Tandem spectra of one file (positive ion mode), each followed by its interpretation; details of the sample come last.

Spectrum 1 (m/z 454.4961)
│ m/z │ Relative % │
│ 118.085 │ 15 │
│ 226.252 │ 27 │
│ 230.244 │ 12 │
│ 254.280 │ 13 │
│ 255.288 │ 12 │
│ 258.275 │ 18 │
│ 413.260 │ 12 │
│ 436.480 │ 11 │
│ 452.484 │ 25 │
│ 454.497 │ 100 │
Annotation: Ion formula probably C30H64NO+. Retention 9.6 min.

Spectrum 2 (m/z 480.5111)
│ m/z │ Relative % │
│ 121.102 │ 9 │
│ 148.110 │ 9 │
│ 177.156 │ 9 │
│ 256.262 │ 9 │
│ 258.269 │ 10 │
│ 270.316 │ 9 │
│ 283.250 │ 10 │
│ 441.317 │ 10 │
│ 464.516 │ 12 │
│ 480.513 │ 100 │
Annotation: Ion formula probably C32H66NO+. Retention 10.0 min.

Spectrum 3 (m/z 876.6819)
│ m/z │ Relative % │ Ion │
│ 184.072 │ 100 │  │
│ 249.841 │ 6 │  │
│ 407.173 │ 6 │ C25H28O3P+ │
│ 494.575 │ 9 │  │
│ 507.443 │ 6 │  │
│ 511.555 │ 10 │  │
│ 538.592 │ 9 │ C36H76NO+ │
│ 601.562 │ 6 │  │
│ 815.594 │ 8 │  │
│ 817.613 │ 6 │  │
Annotation: Tentatively the lipid PC O-44:6 (C52H94NO7P, [M+H]+). Confidence 0.58. Retention 8.7 min.

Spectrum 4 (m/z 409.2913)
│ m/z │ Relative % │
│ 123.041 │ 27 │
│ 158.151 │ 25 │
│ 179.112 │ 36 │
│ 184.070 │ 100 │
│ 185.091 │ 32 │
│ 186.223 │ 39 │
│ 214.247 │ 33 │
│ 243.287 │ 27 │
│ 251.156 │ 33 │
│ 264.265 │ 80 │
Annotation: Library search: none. No confident formula. Retention 9.5 min.

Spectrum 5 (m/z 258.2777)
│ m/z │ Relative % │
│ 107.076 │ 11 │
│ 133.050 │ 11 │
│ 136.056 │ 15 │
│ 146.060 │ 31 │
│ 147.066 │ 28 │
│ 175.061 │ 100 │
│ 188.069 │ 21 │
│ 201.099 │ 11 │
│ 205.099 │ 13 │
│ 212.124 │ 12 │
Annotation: Ion formula probably C16H36NO+. May be an in-source fragment. Much of the strong signal is not assigned to this ion. Retention 10.1 min.

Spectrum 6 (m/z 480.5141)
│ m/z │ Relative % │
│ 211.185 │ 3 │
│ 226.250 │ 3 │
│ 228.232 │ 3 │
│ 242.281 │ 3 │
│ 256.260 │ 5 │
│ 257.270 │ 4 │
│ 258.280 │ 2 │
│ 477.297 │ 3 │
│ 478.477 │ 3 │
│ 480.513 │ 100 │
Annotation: Ion formula probably C32H66NO+. This scan alone may not settle the call. Retention 10.2 min.

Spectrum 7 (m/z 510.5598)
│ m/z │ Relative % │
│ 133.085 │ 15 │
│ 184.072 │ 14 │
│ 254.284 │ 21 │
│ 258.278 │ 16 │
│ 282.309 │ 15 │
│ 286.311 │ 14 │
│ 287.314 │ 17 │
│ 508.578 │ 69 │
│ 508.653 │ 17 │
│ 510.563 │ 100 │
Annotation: Ion formula probably C34H72NO+. This scan alone may not settle the call. Much of the strong signal is not assigned to this ion. Retention 8.1 min.

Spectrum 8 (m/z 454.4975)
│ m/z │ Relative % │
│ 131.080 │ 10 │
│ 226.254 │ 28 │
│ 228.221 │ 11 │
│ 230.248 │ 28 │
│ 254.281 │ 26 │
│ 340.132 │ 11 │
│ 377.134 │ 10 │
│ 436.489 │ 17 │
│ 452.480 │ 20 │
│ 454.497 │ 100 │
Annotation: Ion formula probably C30H64NO+. This scan alone may not settle the call. Retention 9.5 min.

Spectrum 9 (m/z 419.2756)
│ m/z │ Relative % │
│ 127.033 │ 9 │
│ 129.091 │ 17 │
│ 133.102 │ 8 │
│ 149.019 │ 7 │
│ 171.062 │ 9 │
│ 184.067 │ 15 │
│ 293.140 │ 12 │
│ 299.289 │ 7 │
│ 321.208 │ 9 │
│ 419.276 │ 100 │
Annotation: Ion formula probably C25H39O5+. This scan alone may not settle the call. Retention 7.2 min.

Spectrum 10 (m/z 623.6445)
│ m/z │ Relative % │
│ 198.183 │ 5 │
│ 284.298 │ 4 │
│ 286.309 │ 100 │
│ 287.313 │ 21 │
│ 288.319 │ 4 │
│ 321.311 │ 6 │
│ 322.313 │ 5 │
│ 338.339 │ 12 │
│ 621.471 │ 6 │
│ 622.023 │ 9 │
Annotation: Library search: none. Formula candidates: C40H83N2O2+, score 0.09. Retention 9.5 min.

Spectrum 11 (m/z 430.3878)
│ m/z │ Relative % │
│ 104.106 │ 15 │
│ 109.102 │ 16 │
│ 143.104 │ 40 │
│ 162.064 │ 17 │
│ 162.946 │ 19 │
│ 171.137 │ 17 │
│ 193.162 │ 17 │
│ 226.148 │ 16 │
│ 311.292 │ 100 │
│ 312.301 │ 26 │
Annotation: Ion formula probably C25H52NO4+. This scan alone may not settle the call. Much of the strong signal is not assigned to this ion. Retention 7.6 min.

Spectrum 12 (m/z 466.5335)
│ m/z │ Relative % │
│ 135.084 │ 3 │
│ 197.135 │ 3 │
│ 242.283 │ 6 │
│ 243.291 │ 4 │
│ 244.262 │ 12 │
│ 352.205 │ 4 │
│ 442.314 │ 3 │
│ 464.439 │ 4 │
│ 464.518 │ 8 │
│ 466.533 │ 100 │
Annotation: Ion formula probably C32H68N+. This scan alone may not settle the call. Retention 10.5 min.

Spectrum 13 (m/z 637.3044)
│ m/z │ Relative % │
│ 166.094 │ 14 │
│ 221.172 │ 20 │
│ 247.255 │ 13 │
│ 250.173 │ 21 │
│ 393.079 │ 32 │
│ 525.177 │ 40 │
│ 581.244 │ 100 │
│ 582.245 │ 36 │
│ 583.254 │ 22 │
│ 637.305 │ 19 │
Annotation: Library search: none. No confident formula. Mass differences fit C4H8 to 581.244. Retention 8.2 min.

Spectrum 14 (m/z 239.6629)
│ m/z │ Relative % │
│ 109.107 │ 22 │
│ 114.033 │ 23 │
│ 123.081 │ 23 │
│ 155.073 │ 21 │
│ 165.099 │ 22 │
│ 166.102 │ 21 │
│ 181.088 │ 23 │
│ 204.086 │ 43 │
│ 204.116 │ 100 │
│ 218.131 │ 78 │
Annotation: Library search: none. No confident formula. Retention 7.3 min.

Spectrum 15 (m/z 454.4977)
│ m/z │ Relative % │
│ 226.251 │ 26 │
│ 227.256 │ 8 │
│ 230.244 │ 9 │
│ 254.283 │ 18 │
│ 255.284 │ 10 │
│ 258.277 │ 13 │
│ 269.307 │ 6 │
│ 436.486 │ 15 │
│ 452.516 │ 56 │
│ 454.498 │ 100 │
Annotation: Ion C30H64NO+, likely [M+H]+ of C30H63NO; structure open. Retention 10.1 min.

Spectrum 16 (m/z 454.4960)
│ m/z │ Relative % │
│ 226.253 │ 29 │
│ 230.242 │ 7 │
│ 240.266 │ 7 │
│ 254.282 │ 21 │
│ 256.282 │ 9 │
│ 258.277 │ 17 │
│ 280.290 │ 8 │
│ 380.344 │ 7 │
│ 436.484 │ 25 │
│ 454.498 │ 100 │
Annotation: Ion formula probably C30H64NO+. Retention 9.8 min.

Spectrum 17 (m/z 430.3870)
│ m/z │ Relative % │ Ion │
│ 146.108 │ 11 │ C11H14+• │
│ 161.078 │ 13 │  │
│ 162.945 │ 11 │  │
│ 171.138 │ 27 │ C10H19O2+ │
│ 180.976 │ 11 │  │
│ 181.983 │ 11 │  │
│ 221.183 │ 12 │  │
│ 311.293 │ 100 │ C20H39O2+ │
│ 312.298 │ 23 │  │
│ 411.309 │ 12 │  │
Annotation: Ion formula probably C25H52NO4+. Confidence 0.83. Retention 7.6 min.

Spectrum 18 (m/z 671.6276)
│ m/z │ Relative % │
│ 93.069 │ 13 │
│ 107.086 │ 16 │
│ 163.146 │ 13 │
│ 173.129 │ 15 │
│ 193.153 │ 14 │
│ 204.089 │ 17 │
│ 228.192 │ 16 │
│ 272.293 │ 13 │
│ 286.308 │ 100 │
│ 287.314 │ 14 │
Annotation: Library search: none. Formula candidates: C40H83N2O5+, score 0.10. Fragments with one fitting formula: 107.086 C8H11+. Retention 8.2 min.

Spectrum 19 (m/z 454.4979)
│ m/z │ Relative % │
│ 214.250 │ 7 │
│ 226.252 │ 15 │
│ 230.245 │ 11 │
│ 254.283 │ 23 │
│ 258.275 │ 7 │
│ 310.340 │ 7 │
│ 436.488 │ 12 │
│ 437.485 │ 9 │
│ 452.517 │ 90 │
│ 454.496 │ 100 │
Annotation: Composition C30H64NO+; not identified further. This scan alone may not settle the call. Retention 10.1 min.

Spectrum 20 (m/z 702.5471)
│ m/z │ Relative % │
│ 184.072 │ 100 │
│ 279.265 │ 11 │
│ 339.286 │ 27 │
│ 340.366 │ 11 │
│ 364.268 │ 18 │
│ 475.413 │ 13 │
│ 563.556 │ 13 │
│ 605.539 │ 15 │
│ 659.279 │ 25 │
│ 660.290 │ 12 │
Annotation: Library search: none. No confident formula. Retention 7.8 min.

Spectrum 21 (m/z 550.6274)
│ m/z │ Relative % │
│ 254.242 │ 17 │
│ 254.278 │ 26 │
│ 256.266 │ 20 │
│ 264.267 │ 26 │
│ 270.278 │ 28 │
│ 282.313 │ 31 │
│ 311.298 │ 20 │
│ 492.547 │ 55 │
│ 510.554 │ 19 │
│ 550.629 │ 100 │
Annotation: Ion formula probably C38H80N+. Much of the strong signal is not assigned to this ion. Retention 10.5 min.

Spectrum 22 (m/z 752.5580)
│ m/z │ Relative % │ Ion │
│ 146.980 │ 18 │  │
│ 184.072 │ 100 │  │
│ 186.076 │ 13 │  │
│ 361.270 │ 24 │ C23H37O3+ │
│ 362.271 │ 9 │  │
│ 363.281 │ 9 │  │
│ 697.474 │ 10 │  │
│ 709.382 │ 14 │  │
│ 711.380 │ 10 │  │
│ 712.394 │ 8 │  │
Annotation: Ion formula probably C43H79NO7P+. Retention 8.7 min.

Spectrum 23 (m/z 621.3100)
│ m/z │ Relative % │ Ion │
│ 104.104 │ 23 │  │
│ 223.049 │ 21 │ C4H17O6P2+ │
│ 271.206 │ 24 │ C19H27O+ │
│ 279.113 │ 48 │ C15H20O3P+ │
│ 280.108 │ 32 │ C18H16O3+• │
│ 297.128 │ 22 │ C22H17O+ │
│ 335.177 │ 32 │  │
│ 453.120 │ 37 │ C21H27O7P2+ │
│ 509.180 │ 100 │ C25H35O7P2+ │
│ 510.183 │ 33 │  │
Annotation: Ion C33H51O7P2+, likely [M+H]+ of C33H50O7P2; structure open. This scan alone may not settle the call. Confidence 0.80. Retention 9.1 min.
Chance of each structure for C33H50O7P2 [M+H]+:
- 0.32 CC(C)(C)c1ccc(OP2OCC3(CO2)COP(=O)(Oc2ccc(C(C)(C)C)cc2C(C)(C)C)OC3)c(C(C)(C)C)c1
- 0.68 none of these

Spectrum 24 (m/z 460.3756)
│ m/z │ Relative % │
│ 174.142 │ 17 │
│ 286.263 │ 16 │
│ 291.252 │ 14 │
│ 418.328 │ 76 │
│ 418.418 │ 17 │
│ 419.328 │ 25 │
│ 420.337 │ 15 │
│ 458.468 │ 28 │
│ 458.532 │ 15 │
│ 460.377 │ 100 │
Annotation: Ion formula probably C29H50NO3+. This scan alone may not settle the call. Retention 9.5 min.

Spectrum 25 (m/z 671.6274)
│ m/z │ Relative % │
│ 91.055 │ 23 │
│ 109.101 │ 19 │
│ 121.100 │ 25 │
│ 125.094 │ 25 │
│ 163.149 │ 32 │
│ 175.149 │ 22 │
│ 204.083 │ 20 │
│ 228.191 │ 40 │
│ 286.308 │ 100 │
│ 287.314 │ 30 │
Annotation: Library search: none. No confident formula. Fragments with one fitting formula: 109.101 C8H13+, 91.055 C7H7+. Retention 8.3 min.

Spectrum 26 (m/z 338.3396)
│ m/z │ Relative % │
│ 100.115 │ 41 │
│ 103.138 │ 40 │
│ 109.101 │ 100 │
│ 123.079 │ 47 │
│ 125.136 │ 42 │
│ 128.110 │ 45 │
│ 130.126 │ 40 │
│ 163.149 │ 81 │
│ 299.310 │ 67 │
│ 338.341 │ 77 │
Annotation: Ion formula probably C22H44NO+. Much of the strong signal is not assigned to this ion. Retention 9.6 min.

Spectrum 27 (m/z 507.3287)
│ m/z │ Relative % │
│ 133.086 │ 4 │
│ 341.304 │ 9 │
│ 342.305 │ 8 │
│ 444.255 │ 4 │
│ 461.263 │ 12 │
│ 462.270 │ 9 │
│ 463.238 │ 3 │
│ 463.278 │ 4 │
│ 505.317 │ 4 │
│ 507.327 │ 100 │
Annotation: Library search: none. No confident formula. Mass differences fit C2H7N to 462.270. Fragments with one fitting formula: 133.086 C6H13O3+. Retention 7.2 min.

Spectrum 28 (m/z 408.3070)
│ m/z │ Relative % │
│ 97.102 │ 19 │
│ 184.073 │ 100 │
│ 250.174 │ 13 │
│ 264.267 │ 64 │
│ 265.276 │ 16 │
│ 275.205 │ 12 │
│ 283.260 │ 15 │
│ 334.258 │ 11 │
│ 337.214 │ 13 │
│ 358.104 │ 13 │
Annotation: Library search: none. Formula candidates: C24H42NO4+, score 0.19. Retention 8.0 min.

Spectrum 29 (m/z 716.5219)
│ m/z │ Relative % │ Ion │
│ 124.997 │ 4 │  │
│ 184.072 │ 100 │  │
│ 185.078 │ 2 │  │
│ 318.178 │ 2 │  │
│ 335.291 │ 2 │  │
│ 415.260 │ 2 │  │
│ 573.484 │ 2 │  │
│ 575.504 │ 23 │ C37H67O4+ │
│ 576.501 │ 11 │  │
│ 577.515 │ 5 │ C37H69O4+ │
Annotation: Ion formula probably C39H75NO8P+. Likely class: Glycerophospholipids. This scan alone may not settle the call. Confidence 0.87. Retention 9.4 min.

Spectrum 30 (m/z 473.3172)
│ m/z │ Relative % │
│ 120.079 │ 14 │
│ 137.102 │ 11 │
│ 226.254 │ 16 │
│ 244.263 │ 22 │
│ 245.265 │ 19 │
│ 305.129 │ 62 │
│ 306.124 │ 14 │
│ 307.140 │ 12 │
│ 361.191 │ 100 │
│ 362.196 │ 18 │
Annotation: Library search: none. No confident formula. Retention 9.1 min.

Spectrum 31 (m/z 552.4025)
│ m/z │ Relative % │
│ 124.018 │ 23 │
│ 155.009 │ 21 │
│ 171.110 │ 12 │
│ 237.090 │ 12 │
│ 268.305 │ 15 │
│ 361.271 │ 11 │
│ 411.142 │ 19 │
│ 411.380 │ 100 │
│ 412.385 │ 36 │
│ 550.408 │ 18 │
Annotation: Ion formula probably C28H59NO7P+. This scan alone may not settle the call. Retention 8.7 min.

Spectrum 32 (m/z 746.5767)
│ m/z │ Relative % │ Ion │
│ 104.108 │ 13 │ C5H14NO+ │
│ 184.071 │ 100 │  │
│ 308.288 │ 16 │  │
│ 318.273 │ 14 │ C16H36N3O3+ │
│ 385.347 │ 16 │ C27H45O+ │
│ 522.614 │ 20 │  │
│ 605.549 │ 36 │  │
│ 606.559 │ 17 │  │
│ 607.685 │ 15 │  │
│ 667.217 │ 14 │  │
Annotation: Tentatively the lipid SM 35:3;O3 (C40H77N2O7P, [M+NH4]+). Confidence 0.58. Retention 10.6 min.

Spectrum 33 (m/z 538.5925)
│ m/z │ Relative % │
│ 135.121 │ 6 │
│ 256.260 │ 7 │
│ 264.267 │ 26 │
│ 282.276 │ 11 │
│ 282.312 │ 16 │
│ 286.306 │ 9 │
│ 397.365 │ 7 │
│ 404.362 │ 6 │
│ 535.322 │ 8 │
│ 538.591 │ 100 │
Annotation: Ion formula probably C36H76NO+. This scan alone may not settle the call. Retention 8.9 min.

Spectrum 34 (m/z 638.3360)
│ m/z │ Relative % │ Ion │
│ 271.204 │ 33 │ C19H27O+ │
│ 279.113 │ 42 │ C15H20O3P+ │
│ 335.178 │ 42 │  │
│ 453.121 │ 22 │ C21H27O7P2+ │
│ 509.185 │ 100 │ C25H35O7P2+ │
│ 510.187 │ 43 │  │
│ 565.247 │ 86 │ C29H43O7P2+ │
│ 566.248 │ 27 │  │
│ 621.308 │ 70 │ C33H51O7P2+ │
│ 622.313 │ 20 │  │
Annotation: Ion formula probably C33H54NO7P2+. Confidence 0.58. Retention 9.3 min.
Chance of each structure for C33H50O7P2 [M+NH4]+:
- 0.12 CC(C)(C)c1ccc(OP2OCC3(CO2)COP(=O)(Oc2ccc(C(C)(C)C)cc2C(C)(C)C)OC3)c(C(C)(C)C)c1
- 0.88 none of these

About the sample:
Species: Homo sapiens
MS platform: maXis
Study design: Sputum from cystic fibrosis patients was cultured at different pH values (5 to 8.5) to see how pH changes the sputum metabolome. Each patient sample is compared across the pH series, with uncultured sputum and a control series (Con) also included.
Clinical group: cystic fibrosis
Material: cystic fibrosis sputum
Treatment: culture in medium at set pH
Dose: pH 5.5
Title: WinCF pH Experiment Dec 2015
Keywords: Cystic Fibrosis
